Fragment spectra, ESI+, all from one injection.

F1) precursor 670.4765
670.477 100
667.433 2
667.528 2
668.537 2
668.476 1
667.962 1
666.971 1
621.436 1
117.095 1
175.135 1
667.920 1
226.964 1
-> Tentative composition C35H70NNaO7P+. Another ion of the same compound would help confirm this. Observed at 8.8 min.

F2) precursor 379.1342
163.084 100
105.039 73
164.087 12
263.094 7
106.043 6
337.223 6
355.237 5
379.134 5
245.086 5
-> Tentative formulas, best first: C18H23N2O5S+, score 0.11. Observed at 6.6 min.

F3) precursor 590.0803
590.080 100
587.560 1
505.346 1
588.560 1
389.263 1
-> Reads as inorganic or metal-containing ion. (p = 0.80). Observed at 10.3 min.

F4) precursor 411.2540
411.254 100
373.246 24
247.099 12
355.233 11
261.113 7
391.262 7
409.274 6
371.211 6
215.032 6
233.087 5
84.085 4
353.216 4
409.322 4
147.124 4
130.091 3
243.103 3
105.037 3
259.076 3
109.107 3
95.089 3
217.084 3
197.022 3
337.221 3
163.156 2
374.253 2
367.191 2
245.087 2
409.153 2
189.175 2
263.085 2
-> By mass alone: 163.156 C6H19N4O+, 147.124 C5H15N4O+. Observed at 6.2 min.

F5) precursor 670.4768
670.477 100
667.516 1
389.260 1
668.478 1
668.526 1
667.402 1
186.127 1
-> Tentative composition C35H70NNaO7P+. Another ion of the same compound would help confirm this. Observed at 8.8 min.

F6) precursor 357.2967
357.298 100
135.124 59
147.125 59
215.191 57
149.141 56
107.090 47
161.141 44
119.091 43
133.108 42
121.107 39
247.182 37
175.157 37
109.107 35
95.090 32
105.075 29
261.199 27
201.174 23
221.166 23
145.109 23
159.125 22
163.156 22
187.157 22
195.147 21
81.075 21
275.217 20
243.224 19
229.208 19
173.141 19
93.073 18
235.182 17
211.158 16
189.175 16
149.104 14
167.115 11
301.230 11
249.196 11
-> By mass alone: 163.156 C6H19N4O+, 161.141 C6H17N4O+, 149.141 C5H17N4O+, 147.125 C5H15N4O+. Observed at 6.0 min.

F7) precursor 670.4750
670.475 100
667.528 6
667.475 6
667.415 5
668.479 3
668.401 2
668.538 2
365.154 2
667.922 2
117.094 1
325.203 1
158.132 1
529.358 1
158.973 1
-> Tentative composition C35H70NNaO7P+. Another ion of the same compound would help confirm this. Observed at 8.7 min.

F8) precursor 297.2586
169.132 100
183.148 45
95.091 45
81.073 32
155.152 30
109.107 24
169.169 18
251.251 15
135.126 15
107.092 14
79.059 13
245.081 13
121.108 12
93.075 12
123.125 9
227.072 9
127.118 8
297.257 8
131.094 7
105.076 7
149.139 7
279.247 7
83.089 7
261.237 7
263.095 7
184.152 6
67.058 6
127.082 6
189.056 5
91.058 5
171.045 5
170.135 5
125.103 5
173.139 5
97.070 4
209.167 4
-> Precursor loses CH2O2 to 251.251. By mass alone: 149.139 C5H17N4O+. Observed at 7.0 min.

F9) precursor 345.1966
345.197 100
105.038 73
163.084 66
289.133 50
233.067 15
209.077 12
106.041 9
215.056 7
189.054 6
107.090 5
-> Precursor loses C4H8 to 289.133. Tentative formulas, best first: C15H29N4O3S+, score 0.09. Observed at 6.4 min.

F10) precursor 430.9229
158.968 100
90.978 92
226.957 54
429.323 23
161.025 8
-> Reads as inorganic or metal-containing ion. (p = 0.80). Observed at 10.4 min.

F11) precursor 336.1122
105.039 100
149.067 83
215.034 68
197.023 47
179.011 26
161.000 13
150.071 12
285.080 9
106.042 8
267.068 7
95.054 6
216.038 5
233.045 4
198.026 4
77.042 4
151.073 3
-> Unknown. Observed at 6.0 min.

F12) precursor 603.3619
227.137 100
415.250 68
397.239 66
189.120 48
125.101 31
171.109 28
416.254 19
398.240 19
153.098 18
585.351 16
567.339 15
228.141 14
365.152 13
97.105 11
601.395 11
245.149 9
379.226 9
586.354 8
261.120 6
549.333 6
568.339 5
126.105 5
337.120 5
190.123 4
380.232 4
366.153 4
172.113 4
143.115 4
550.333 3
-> Precursor loses H2O to 585.351, 2 H2O to 567.339. Observed at 5.8 min.

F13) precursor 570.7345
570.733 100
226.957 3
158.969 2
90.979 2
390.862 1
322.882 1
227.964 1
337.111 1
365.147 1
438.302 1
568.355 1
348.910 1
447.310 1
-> Reads as inorganic or metal-containing ion. (p = 0.80). Observed at 10.0 min.

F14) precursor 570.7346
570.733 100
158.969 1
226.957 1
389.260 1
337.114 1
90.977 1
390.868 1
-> Reads as inorganic or metal-containing ion. (p = 0.80). Observed at 10.1 min.

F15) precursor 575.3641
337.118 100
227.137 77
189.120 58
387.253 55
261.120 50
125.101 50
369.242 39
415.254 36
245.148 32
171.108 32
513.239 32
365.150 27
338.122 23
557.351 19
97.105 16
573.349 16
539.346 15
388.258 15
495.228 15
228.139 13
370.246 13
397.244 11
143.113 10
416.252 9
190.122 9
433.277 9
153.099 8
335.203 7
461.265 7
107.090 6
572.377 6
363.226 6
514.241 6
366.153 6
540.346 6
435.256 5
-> Precursor loses H2O to 557.351, 2 H2O to 539.346. Observed at 5.7 min.

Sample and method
Sample origin: Homo sapiens
Mass spectrometer: impact
Study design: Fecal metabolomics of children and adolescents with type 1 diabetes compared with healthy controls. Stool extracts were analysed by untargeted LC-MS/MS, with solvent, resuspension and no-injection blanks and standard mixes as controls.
Sample metadata: clinical group: type 1 diabetes; material: feces; method: C18 reverse phase, positive ESI, Bruker Maxis Impact; extract: methanol-water (1:1)
Dataset: SEED Grants - - Fecal
Tags: GNPS, SEED Grants, Metabolomics, Fecal
MassIVE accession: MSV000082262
